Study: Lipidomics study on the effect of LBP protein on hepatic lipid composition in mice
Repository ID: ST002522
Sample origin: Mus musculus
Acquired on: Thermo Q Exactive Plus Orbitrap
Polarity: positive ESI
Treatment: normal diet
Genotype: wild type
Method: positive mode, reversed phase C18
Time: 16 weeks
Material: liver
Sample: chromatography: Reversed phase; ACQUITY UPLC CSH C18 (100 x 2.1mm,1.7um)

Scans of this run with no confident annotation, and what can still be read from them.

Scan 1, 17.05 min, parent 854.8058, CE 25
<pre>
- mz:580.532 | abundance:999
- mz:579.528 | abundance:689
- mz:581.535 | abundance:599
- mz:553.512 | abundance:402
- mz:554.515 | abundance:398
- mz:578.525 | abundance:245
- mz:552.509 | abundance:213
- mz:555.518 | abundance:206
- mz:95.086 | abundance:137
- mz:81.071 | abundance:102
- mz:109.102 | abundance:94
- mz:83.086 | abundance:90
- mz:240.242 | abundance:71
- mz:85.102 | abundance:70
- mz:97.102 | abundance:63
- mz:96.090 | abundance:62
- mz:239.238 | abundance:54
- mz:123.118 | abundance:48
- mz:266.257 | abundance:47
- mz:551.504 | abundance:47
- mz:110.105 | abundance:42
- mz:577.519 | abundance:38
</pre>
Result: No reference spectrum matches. Formula: undetermined. Small ions: 109.102 C8H13+, 97.102 C7H13+, 95.086 C7H11+, 85.102 C6H13+, 83.086 C6H11+, 81.071 C6H9+.

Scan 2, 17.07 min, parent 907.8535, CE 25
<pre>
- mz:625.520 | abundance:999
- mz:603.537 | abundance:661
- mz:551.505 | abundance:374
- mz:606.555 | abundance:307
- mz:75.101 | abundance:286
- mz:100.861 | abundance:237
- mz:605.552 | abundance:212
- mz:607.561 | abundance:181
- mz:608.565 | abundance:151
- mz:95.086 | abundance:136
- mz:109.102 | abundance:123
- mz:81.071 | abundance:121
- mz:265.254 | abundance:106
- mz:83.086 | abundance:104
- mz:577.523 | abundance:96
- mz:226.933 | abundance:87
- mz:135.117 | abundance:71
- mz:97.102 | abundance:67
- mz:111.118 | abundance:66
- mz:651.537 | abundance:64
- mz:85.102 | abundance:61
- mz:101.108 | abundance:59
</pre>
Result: Tentative composition C57H112NO6+. The selected precursor is its M+1 isotope peak.

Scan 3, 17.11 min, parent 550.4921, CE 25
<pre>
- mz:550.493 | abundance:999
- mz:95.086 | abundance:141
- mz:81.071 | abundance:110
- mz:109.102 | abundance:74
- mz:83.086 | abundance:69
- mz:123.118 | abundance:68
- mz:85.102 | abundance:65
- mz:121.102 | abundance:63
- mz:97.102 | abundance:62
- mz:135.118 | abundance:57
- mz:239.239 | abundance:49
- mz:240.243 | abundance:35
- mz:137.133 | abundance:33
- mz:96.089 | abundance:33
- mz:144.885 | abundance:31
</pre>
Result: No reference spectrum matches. Formula: undetermined. Small ions: 135.118 C10H15+, 123.118 C9H15+, 121.102 C9H13+, 109.102 C8H13+, 97.102 C7H13+, 95.086 C7H11+, 85.102 C6H13+, 83.086 C6H11+, 81.071 C6H9+.

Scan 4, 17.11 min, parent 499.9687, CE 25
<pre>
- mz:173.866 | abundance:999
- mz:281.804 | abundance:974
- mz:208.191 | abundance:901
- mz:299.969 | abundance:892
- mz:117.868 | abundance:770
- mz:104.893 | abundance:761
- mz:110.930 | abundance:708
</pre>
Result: Reads as inorganic or metal-containing ion. (p = 0.65)

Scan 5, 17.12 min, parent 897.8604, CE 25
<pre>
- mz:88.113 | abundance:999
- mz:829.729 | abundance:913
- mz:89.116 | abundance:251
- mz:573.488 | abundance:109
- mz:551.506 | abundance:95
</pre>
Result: Tentative composition C55H113N2O6+. Another ion of the same compound would help confirm this.

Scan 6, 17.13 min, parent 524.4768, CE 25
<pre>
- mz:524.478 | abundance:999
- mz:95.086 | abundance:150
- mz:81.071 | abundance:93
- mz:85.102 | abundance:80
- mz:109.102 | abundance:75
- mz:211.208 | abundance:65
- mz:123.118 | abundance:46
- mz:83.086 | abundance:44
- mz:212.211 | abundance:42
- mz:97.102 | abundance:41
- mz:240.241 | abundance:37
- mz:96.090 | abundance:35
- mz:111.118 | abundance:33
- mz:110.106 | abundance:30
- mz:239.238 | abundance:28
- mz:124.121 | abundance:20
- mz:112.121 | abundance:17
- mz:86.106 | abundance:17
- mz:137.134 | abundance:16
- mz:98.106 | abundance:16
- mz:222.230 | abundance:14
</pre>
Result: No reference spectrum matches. Formula: undetermined. Small ions: 137.134 C10H17+, 123.118 C9H15+, 111.118 C8H15+, 109.102 C8H13+, 97.102 C7H13+, 95.086 C7H11+, 85.102 C6H13+, 83.086 C6H11+, 81.071 C6H9+.

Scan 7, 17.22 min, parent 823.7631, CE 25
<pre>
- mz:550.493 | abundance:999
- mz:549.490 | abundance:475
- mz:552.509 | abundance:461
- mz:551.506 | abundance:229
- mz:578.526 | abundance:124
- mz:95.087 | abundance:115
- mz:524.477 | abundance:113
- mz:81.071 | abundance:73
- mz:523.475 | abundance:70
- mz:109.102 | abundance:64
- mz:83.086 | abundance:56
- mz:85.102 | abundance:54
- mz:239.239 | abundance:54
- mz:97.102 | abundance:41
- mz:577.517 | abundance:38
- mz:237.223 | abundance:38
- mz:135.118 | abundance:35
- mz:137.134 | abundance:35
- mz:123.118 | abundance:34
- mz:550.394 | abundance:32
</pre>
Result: Ion formula C51H100NO6+; adduct and structure open. The selected precursor is its M+1 isotope peak.

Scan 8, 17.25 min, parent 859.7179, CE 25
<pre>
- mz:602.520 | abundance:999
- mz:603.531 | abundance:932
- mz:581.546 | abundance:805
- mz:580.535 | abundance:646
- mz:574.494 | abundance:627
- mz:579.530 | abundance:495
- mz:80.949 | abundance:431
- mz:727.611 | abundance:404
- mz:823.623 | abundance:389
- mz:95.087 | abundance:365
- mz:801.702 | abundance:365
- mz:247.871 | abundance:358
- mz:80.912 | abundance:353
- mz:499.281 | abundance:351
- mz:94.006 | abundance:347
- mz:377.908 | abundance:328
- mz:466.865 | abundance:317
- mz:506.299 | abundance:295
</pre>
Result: Ion formula C52H100KO6+; adduct and structure open. Another ion of the same compound would help confirm this.

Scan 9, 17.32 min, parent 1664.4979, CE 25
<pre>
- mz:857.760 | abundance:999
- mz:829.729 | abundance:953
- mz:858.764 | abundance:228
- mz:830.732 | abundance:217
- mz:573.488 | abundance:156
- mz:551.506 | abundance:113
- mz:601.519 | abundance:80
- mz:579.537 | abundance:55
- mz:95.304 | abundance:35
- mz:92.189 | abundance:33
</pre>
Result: Tentative composition C104H200NaO12+. Another ion of the same compound would help confirm this. Some main peaks are unassigned, so the spectrum may be mixed.

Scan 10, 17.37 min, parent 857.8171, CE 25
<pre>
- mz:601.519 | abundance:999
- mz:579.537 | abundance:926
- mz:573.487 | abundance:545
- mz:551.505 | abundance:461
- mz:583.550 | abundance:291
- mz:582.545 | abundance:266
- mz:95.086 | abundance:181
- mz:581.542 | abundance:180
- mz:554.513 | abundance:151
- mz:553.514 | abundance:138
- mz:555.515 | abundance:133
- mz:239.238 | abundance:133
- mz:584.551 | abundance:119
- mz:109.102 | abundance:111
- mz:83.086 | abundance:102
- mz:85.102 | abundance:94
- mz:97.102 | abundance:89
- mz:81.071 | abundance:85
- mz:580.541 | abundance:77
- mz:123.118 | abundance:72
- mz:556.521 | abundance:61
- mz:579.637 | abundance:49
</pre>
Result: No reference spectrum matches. Formula: undetermined. Small ions: 123.118 C9H15+, 109.102 C8H13+, 97.102 C7H13+, 95.086 C7H11+, 85.102 C6H13+, 83.086 C6H11+, 81.071 C6H9+. The spectrum may be mixed.

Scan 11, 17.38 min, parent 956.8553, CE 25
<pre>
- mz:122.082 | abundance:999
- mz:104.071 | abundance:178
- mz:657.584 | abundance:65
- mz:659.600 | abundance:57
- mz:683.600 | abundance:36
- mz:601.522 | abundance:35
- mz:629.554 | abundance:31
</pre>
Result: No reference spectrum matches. Formula: undetermined. Small ions: 122.082 C4H12NO3+, 104.071 C4H10NO2+.

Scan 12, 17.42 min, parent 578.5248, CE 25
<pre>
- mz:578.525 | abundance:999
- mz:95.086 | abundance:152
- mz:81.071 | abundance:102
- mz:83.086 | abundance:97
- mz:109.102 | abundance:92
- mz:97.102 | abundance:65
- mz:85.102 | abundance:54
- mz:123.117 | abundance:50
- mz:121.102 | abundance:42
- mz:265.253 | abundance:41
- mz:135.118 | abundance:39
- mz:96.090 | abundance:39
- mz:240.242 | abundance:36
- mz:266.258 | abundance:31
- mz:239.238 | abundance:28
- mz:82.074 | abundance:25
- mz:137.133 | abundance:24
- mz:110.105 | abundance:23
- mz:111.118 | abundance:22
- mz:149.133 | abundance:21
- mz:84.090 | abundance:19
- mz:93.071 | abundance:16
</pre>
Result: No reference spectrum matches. Formula: undetermined. Small ions: 149.133 C11H17+, 137.133 C10H17+, 135.118 C10H15+, 121.102 C9H13+, 111.118 C8H15+, 109.102 C8H13+, 97.102 C7H13+, 95.086 C7H11+, 93.071 C7H9+, 85.102 C6H13+, 83.086 C6H11+, 81.071 C6H9+.

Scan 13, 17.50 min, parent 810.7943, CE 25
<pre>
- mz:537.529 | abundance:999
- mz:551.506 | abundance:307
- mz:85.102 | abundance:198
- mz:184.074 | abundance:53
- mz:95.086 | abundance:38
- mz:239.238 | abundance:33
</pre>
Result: Tentative composition C51H104NO5+.
Peaks:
- 537.529: C35H69O3+
- 85.102: C6H13+

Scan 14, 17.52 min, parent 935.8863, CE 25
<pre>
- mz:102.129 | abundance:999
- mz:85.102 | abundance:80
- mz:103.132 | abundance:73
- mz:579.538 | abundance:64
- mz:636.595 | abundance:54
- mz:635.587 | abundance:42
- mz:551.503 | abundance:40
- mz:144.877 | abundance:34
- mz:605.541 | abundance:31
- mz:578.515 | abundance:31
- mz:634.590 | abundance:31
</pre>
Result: Ion formula C59H116NO6+; adduct and structure open. The selected precursor is its M+1 isotope peak. (p = 0.96)

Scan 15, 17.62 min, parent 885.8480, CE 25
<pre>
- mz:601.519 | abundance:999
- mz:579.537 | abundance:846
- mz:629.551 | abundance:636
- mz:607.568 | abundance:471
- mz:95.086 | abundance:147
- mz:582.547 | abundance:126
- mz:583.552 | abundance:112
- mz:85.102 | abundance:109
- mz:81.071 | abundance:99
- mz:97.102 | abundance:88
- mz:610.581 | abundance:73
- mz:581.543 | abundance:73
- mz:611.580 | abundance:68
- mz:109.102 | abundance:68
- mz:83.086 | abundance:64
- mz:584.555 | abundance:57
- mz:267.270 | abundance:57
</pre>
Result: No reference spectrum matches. Formula: undetermined. Small ions: 109.102 C8H13+, 97.102 C7H13+, 95.086 C7H11+, 85.102 C6H13+, 83.086 C6H11+, 81.071 C6H9+. The spectrum may be mixed.
